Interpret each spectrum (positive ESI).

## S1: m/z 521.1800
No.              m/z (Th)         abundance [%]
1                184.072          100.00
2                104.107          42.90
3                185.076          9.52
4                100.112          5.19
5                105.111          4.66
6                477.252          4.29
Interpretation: By mass alone: 104.107 C5H14NO+, 100.112 C6H14N+. Commonly read as 104.107 (choline), though other structures fit. RT = 17.8 min

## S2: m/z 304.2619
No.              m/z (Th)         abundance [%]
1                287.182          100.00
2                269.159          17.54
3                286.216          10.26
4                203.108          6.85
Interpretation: Composition C20H34NO+; not identified further. A better scan would help confirm this. Some main peaks are unassigned, so the spectrum may be mixed. RT = 18.1 min

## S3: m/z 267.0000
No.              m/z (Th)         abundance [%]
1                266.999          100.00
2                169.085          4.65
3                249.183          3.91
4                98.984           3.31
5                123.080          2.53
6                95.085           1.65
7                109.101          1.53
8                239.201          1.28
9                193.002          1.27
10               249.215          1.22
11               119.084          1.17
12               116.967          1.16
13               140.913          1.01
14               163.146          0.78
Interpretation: No annotation. RT = 18.2 min

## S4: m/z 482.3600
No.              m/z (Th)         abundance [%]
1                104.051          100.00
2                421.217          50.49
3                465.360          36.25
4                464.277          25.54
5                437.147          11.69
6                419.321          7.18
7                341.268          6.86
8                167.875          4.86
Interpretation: Composition C24H53NO6P+; not identified further. A better scan would help confirm this. Some main peaks are unassigned, so the spectrum may be mixed. RT = 18.4 min

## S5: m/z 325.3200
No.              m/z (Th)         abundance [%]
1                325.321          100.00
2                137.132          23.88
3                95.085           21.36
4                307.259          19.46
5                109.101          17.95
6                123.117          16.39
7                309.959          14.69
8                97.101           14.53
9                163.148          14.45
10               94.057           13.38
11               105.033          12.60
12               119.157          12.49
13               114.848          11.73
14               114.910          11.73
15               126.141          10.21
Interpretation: Tentative composition C20H41N2O+. RT = 18.4 min.
Fragment ions: 95.085 = C7H11+; 97.101 = C7H13+; 109.101 = C8H13+; 123.117 = C9H15+; 137.132 = C10H17+ (C10H24N2O lost); 163.148 = C12H19+ (C8H22N2O lost); 325.321 = C20H41N2O+ precursor
Ranked candidates for C20H40N2O [M+H]+: 0.07 [(Z)-nonadec-9-enyl]urea, CCCCCCCCCC=CCCCCCCCCNC(N)=O; 0.03 CCCC1(CC(C)O)CCC2(CCN(CCCNCC)C2)CC1 (in silico); 0.90 something else

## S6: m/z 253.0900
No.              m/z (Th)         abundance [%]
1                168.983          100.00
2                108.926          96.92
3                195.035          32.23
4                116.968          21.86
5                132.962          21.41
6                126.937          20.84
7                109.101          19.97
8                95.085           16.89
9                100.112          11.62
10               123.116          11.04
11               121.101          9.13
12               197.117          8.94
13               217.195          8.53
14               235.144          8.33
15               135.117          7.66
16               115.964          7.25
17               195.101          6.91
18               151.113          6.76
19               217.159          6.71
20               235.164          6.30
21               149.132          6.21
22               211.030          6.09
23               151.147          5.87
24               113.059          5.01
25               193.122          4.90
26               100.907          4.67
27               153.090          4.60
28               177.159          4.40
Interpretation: By mass alone: 149.132 C11H17+, 123.116 C9H15+, 121.101 C9H13+, 109.101 C8H13+, 95.085 C7H11+. RT = 18.5 min

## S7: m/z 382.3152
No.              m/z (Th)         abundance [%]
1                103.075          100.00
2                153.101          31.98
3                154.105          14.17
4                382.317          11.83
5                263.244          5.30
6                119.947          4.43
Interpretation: By mass alone: 103.075 C5H11O2+. RT = 18.5 min

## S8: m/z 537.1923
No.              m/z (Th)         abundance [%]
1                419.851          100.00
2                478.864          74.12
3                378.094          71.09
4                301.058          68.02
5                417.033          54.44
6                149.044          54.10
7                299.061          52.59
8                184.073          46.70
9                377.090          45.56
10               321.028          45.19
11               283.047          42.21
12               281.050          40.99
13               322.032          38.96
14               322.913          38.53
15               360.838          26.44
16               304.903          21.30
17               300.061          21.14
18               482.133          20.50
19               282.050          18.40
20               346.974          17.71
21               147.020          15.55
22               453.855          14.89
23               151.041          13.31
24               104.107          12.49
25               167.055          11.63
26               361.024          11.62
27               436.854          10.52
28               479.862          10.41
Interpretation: By mass alone: 104.107 C5H14NO+. RT = 19.0 min

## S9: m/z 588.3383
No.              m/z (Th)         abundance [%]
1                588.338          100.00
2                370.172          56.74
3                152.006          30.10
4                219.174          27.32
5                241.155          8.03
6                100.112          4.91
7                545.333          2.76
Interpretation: [M+Na]+ of C33H47N3O5; best candidate, uncertain: CC(C)(C)c1cc(Cn2c(=O)[nH]c(=O)n(Cc3cc(C(C)(C)C)c(O)c(C(C)(C)C)c3)c2=O)cc(C(C)(C)C)c1O. RT = 19.4 min.
Fragment ions: 100.112 = C6H14N+; 152.006 = C3H3N3NaO3+; 219.174 = C15H23O+; 370.172 = C18H25N3NaO4+; 545.333 = C32H46N2NaO4+ (HNCO lost); 588.338 = C33H47N3NaO5+ precursor
Ranked candidates for C33H47N3O5 [M+Na]+: 0.64 CC(C)(C)c1cc(Cn2c(=O)[nH]c(=O)n(Cc3cc(C(C)(C)C)c(O)c(C(C)(C)C)c3)c2=O)cc(C(C)(C)C)c1O; 0.36 something else

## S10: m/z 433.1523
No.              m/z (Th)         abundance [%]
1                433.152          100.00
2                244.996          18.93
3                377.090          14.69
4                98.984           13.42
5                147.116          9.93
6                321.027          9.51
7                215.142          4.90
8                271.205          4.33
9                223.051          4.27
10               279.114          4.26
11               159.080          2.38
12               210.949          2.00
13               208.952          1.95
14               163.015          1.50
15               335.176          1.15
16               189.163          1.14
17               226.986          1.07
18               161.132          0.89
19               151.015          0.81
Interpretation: Tentative formulas, best first: C24H27NaO4P+ 0.10. Neutral losses: C4H8 to 377.090. By mass alone: 147.116 C11H15+. RT = 19.8 min

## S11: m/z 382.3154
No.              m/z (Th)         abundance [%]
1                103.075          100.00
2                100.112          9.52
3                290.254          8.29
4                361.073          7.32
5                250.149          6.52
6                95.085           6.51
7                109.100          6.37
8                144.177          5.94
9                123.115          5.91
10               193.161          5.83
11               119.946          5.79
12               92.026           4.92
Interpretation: By mass alone: 103.075 C5H11O2+, 100.112 C6H14N+, 95.085 C7H11+. RT = 20.8 min

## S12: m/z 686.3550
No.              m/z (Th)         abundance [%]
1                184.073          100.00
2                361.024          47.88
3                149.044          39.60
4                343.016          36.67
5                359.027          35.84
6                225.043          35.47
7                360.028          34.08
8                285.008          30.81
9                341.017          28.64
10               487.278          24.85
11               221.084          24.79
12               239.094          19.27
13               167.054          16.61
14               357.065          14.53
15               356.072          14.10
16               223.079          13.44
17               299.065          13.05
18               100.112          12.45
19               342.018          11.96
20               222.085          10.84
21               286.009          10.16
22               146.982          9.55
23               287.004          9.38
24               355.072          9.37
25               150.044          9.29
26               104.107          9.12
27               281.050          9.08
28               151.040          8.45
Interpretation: By mass alone: 104.107 C5H14NO+, 100.112 C6H14N+. RT = 20.8 min

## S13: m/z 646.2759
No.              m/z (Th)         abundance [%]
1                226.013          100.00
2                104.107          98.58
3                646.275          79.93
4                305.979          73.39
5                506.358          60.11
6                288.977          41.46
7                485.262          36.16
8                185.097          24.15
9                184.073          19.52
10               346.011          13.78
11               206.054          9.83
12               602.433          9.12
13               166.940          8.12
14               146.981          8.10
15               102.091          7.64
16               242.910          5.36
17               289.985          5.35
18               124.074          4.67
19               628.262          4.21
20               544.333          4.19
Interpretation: By mass alone: 104.107 C5H14NO+, 102.091 C5H12NO+. Commonly read as 104.107 (choline), though other structures fit. RT = 21.1 min

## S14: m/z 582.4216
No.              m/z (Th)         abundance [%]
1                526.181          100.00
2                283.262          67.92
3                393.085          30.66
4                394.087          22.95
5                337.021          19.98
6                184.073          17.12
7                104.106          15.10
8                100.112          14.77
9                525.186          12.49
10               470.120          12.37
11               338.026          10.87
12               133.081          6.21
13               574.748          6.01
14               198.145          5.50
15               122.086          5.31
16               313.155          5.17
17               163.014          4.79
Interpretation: By mass alone: 104.106 C5H14NO+, 100.112 C6H14N+. Commonly read as 104.106 (choline), though other structures fit. RT = 21.1 min

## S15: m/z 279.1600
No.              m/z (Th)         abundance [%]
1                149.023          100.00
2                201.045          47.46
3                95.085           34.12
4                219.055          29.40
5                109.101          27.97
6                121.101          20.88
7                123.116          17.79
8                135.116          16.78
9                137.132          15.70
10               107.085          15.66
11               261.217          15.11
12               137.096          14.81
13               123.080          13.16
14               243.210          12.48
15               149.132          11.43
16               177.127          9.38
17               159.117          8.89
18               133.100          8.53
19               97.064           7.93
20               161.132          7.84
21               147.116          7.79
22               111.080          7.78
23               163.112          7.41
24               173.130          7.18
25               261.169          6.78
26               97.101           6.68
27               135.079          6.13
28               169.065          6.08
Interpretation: By mass alone: 163.112 C11H15O+, 161.132 C12H17+, 159.117 C12H15+, 149.132 C11H17+, 147.116 C11H15+, 137.132 C10H17+, 137.096 C9H13O+, 135.116 C10H15+, 133.100 C10H13+, 123.116 C9H15+, 123.080 C8H11O+, 121.101 C9H13+, 109.101 C8H13+, 107.085 C8H11+, 97.101 C7H13+, 95.085 C7H11+. RT = 21.2 min

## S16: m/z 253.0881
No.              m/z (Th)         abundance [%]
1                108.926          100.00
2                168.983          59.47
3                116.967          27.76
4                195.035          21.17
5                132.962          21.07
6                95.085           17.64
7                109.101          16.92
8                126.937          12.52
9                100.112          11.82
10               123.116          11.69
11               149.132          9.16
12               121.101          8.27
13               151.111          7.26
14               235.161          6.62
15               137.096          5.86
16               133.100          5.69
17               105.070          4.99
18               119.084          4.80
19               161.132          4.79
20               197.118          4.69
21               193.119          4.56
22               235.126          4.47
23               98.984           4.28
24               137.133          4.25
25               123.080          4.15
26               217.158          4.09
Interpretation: By mass alone: 149.132 C11H17+, 137.096 C9H13O+, 133.100 C10H13+, 123.116 C9H15+, 121.101 C9H13+, 109.101 C8H13+, 95.085 C7H11+. RT = 21.4 min

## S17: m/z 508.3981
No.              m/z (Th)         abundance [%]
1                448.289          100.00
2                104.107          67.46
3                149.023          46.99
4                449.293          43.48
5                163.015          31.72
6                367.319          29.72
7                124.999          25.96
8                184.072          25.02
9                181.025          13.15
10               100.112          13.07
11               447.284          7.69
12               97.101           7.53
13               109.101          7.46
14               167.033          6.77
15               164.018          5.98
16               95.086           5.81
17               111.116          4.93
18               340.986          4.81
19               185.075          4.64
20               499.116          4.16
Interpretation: By mass alone: 109.101 C8H13+, 104.107 C5H14NO+, 100.112 C6H14N+, 97.101 C7H13+, 95.086 C7H11+. Commonly read as 104.107 (choline), though other structures fit. RT = 21.7 min

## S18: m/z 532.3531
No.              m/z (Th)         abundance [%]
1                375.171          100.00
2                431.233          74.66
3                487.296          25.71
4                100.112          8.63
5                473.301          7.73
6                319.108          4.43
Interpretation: Neutral losses: C2H7N to 487.296. By mass alone: 100.112 C6H14N+. RT = 21.7 min

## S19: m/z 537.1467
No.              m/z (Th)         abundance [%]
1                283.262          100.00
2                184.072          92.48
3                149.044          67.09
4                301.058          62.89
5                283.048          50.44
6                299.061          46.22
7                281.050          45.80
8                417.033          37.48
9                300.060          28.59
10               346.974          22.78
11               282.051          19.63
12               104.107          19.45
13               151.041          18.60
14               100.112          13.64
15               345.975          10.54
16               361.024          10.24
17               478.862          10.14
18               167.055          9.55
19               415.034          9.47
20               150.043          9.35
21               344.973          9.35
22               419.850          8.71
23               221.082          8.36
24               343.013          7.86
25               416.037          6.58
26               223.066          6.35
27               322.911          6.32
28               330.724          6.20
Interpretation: By mass alone: 104.107 C5H14NO+, 100.112 C6H14N+. Commonly read as 104.107 (choline), though other structures fit. RT = 22.4 min

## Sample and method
Organism: Mus musculus
Mass spectrometer: LTQ Orbitrap Velos
Preparation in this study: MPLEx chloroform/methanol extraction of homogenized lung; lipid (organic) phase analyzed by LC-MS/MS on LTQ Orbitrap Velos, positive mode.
Study design: Mouse lungs were collected after infection with wild-type H7N9 influenza virus, mutant H7N9 viruses or mock inoculum. Lipidomics was measured at 1, 2, 4 and 7 days post infection to follow the host lipid response over time.
Material: lung
Method: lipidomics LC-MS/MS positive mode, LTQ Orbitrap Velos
Time: 2 days
Project: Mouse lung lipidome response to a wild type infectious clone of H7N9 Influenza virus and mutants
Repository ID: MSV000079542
